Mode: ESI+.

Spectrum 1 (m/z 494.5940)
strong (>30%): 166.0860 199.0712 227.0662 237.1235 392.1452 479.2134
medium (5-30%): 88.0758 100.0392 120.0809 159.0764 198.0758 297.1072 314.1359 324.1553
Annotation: Low-mass fragments fit 100.0392 C4H6NO2+, 88.0758 C4H10NO+. RT 4.4 min.

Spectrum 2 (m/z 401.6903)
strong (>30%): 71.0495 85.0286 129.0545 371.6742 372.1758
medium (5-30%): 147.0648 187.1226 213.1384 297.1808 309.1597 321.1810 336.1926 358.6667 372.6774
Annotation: Low-mass fragments fit 85.0286 C4H5O2+. RT 4.4 min.

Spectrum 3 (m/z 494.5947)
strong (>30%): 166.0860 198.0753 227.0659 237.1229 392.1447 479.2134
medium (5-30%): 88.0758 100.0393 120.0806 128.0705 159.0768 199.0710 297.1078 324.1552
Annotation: Low-mass fragments fit 120.0806 C8H10N+, 100.0393 C4H6NO2+, 88.0758 C4H10NO+. Possible markers: 120.0806 (phenylalanine immonium). RT 4.4 min.

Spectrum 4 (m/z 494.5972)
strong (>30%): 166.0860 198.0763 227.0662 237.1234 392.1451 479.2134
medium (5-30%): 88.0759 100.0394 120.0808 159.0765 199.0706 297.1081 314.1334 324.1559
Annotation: Low-mass fragments fit 120.0808 C8H10N+, 100.0394 C4H6NO2+, 88.0759 C4H10NO+. Possible markers: 120.0808 (phenylalanine immonium). RT 4.4 min.

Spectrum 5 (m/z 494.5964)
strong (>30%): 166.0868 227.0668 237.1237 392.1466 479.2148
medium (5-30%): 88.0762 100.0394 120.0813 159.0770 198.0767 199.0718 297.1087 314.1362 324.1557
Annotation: Low-mass fragments fit 100.0394 C4H6NO2+, 88.0762 C4H10NO+. RT 4.6 min.

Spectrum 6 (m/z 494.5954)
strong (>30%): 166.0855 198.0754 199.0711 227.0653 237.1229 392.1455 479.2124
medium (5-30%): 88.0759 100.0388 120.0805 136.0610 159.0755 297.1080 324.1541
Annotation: Low-mass fragments fit 120.0805 C8H10N+, 88.0759 C4H10NO+. Possible markers: 120.0805 (phenylalanine immonium). RT 4.6 min.

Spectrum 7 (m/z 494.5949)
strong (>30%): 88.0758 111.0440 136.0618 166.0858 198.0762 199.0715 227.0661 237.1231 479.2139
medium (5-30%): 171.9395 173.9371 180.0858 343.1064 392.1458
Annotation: Low-mass fragments fit 88.0758 C4H10NO+. RT 4.7 min.

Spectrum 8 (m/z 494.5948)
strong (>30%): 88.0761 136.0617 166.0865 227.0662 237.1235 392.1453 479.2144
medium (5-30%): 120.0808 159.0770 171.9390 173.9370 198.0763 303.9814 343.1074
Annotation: Low-mass fragments fit 120.0808 C8H10N+, 88.0761 C4H10NO+. Possible markers: 120.0808 (phenylalanine immonium). RT 4.7 min.

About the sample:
Species: Corallistidae (sponge)
Preparation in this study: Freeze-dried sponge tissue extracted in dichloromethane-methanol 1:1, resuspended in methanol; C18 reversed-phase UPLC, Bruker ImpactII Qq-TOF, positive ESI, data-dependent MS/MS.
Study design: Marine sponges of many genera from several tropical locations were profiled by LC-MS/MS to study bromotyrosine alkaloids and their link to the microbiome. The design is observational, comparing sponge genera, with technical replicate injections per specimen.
Sample: extract: dichloromethane-methanol (1:1); setting: Solomon Islands; material: frozen sponge tissue; method: C18 reversed phase, positive ESI, Bruker ImpactII Qq-TOF
Project: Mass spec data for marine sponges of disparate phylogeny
